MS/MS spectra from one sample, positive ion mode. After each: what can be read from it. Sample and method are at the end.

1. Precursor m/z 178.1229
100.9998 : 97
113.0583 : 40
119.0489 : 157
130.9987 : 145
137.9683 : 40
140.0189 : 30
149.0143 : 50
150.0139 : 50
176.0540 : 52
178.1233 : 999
Tentative composition C11H16NO+. This scan alone may not settle the call. tR 97 s.

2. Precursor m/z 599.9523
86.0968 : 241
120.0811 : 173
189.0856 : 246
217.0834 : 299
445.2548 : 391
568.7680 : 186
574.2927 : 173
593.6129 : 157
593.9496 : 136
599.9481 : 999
Low-mass fragments fit 120.0811 C8H10N+, 86.0968 C5H12N+. Commonly read as 120.0811 (phenylalanine immonium), 86.0968 (leucine or isoleucine immonium), though other structures fit. tR 120 s.

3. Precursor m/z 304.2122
86.0605 : 261 (C4H8NO+)
132.0639 : 467 (C5H10NO3+)
133.0612 : 77
146.0815 : 147 (C6H12NO3+)
152.1096 : 61
174.0752 : 67 (C7H12NO4+)
192.0851 : 378 (C7H14NO5+)
247.0834 : 72
302.2281 : 151
304.2116 : 999 (C15H30NO5+ precursor)
Tentative composition C15H30NO5+. Confidence 0.64. tR 163 s.
Chance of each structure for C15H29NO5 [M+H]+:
dibutyl (2S)-2-(3-hydroxypropylamino)butanedioate, CCCCOC(=O)CC(NCCCO)C(=O)OCCCC: 0.14
something else: 0.86

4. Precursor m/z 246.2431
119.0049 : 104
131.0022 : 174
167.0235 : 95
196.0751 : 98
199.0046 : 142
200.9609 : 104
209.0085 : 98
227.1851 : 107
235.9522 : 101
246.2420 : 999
Tentative composition C14H32NO2+. This scan alone may not settle the call. tR 167 s.

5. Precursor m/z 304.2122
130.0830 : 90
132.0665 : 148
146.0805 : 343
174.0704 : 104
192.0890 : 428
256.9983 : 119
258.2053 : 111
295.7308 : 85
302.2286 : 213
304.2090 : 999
Composition C15H30NO5+; not identified further. This scan alone may not settle the call. tR 164 s.

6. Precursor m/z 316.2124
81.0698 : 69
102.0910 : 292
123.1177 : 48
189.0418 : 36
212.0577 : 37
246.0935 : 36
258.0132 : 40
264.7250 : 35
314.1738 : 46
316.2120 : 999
Tentative composition C16H30NO5+. This scan alone may not settle the call. tR 122 s.

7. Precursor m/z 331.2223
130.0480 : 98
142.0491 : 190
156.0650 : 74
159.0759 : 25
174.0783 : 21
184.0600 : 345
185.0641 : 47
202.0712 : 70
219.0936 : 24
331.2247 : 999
Low-mass fragments fit 142.0491 C6H8NO3+. tR 158 s.

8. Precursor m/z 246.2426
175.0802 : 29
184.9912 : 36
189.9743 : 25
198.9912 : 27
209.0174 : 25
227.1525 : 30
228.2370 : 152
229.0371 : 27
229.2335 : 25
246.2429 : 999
Composition C14H32NO2+; not identified further. This scan alone may not settle the call. tR 166 s.

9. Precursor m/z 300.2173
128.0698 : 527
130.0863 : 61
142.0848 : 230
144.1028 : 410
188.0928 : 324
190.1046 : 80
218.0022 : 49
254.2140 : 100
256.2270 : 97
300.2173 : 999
Composition C16H30NO4+; not identified further. This scan alone may not settle the call. tR 169 s.

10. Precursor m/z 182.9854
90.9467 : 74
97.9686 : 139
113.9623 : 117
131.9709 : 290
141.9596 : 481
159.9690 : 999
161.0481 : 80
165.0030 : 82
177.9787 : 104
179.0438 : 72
Reads as inorganic or metal-containing ion. Confidence 0.80. tR 95 s.

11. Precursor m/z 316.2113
149.0626 : 64
159.0634 : 75 (C7H11O4+)
161.0895 : 34
176.0919 : 142 (C7H14NO4+)
209.0662 : 23
216.1232 : 165 (C10H18NO4+)
217.1263 : 42
265.7845 : 31
286.9151 : 23
316.2112 : 999 (C16H30NO5+ precursor)
C16H30NO5+; most likely C16H29NO5 as [M+H]+. No structure assigned. Confidence 0.82. tR 117 s.
Chance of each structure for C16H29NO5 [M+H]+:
COC(=O)CCC(=O)OCCN1C(C)(C)CC(O)CC1(C)C: 0.43
C=C(CC(=O)OC)OOCCN1C(C)(C)CC(O)CC1(C)C: 0.18
something else: 0.39

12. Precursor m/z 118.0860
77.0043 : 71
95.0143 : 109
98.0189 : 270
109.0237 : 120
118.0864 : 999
Composition C5H12NO2+; not identified further. tR 131 s.

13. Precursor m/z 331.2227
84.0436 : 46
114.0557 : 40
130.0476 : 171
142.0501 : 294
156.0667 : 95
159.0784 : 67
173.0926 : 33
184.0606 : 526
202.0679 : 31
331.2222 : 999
Low-mass fragments fit 142.0501 C6H8NO3+, 84.0436 C4H6NO+. tR 159 s.

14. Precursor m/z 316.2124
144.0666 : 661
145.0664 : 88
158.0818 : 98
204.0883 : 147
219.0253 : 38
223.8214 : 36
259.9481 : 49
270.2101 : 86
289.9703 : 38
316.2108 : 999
Tentative composition C16H30NO5+. This scan alone may not settle the call. tR 162 s.

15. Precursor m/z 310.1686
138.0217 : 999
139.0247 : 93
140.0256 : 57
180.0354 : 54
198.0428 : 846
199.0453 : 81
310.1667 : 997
Tentative formulas, best first: C13H28NO5S+, score 0.41. tR 162 s.

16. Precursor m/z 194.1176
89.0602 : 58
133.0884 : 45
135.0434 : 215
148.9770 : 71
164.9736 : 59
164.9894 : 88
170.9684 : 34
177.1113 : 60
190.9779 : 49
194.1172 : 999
C11H16NO2+; most likely C11H15NO2 as [M+H]+. No structure assigned. tR 99 s.

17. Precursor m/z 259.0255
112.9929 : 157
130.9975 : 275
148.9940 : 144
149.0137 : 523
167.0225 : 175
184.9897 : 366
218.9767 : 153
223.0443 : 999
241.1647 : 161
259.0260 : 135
Reads as metal adduct ion. Confidence 0.63. tR 137 s.

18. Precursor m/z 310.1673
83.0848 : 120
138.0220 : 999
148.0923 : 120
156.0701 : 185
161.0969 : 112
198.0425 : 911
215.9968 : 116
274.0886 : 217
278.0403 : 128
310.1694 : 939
Low-mass fragments fit 83.0848 C6H11+. Tentative formulas, best first: C16H25ClN3O+, score 0.09. tR 165 s.

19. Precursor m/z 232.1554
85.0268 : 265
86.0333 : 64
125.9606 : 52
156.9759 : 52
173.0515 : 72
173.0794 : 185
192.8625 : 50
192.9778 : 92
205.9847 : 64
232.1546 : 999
Tentative composition C11H22NO4+. tR 102 s.

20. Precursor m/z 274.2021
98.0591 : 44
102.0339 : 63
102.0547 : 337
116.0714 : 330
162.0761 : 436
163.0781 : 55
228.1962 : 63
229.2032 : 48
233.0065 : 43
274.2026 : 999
Mass differences fit CH2O2 to 228.1962. Low-mass fragments fit 102.0547 C4H8NO2+. tR 162 s.

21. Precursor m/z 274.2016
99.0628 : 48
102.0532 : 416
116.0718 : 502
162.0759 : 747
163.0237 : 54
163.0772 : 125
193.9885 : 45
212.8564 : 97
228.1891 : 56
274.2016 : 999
Tentative composition C14H28NO4+. This scan alone may not settle the call. tR 161 s.

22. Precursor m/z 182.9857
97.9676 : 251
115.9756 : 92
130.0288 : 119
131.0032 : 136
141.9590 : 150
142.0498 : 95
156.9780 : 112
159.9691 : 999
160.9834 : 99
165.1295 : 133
Reads as inorganic or metal-containing ion. Confidence 0.80. tR 121 s.

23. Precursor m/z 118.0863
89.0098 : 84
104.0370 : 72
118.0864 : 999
Tentative composition C5H12NO2+. This scan alone may not settle the call. tR 140 s.

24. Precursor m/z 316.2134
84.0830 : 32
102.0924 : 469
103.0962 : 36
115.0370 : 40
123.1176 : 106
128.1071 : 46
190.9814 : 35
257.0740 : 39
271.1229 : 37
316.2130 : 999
Tentative composition C16H30NO5+. This scan alone may not settle the call. tR 120 s.

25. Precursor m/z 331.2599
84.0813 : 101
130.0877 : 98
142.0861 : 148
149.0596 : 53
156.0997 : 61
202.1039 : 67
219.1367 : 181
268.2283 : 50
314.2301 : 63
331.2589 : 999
Tentative composition C17H35N2O4+. tR 147 s.

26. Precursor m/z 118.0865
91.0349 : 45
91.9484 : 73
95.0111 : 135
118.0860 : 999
Tentative composition C5H12NO2+. tR 98 s.

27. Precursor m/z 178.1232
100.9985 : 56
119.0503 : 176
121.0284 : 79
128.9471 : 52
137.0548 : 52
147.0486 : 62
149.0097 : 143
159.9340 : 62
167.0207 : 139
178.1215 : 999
Tentative composition C11H16NO+. This scan alone may not settle the call. tR 96 s.

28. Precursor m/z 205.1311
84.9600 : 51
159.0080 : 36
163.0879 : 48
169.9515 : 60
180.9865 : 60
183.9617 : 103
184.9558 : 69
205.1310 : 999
Composition C10H18N2NaO+; not identified further. This ion alone may not settle the call. tR 156 s.

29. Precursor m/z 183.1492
85.0265 : 53
85.0649 : 78 (C5H9O+)
113.9645 : 112
131.9597 : 49
156.1371 : 737 (C9H18NO+)
157.1289 : 53
157.1379 : 65
159.9763 : 117
164.9809 : 51
183.1488 : 999 (C10H19N2O+ precursor)
C10H19N2O+; most likely C10H18N2O as [M+H]+. No structure assigned. This scan alone may not settle the call. Confidence 0.92. tR 153 s.

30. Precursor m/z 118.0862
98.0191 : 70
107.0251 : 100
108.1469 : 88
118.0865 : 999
Composition C5H12NO2+; not identified further. tR 153 s.

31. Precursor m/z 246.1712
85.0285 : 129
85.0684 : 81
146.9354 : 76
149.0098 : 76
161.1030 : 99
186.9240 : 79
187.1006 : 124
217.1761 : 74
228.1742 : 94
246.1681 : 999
Tentative composition C12H24NO4+. This scan alone may not settle the call. tR 119 s.

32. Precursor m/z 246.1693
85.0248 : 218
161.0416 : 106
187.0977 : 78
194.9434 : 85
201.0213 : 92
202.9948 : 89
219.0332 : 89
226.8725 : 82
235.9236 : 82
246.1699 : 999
Tentative composition C12H24NO4+. This scan alone may not settle the call. tR 121 s.

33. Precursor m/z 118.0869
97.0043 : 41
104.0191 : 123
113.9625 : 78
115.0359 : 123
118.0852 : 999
Tentative composition C5H12NO2+. This scan alone may not settle the call. tR 129 s.

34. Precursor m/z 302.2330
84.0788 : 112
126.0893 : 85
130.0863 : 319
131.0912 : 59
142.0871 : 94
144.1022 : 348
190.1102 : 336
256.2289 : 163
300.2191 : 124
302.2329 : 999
Low-mass fragments fit 144.1022 C7H14NO2+, 130.0863 C6H12NO2+. tR 170 s.

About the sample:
Source: Mus musculus
Mass spectrometer: Bruker impact HD (Q-TOF)
Study design: Untargeted metabolomics of maternal and fetal samples from mice at embryonic day 15.5 in a maternal immune stimulation (MIA) pregnancy model.
This injection: time: embryonic day 15.5
Project: Maternal and fetal metabolites during MIA (mosue) E15.5
MassIVE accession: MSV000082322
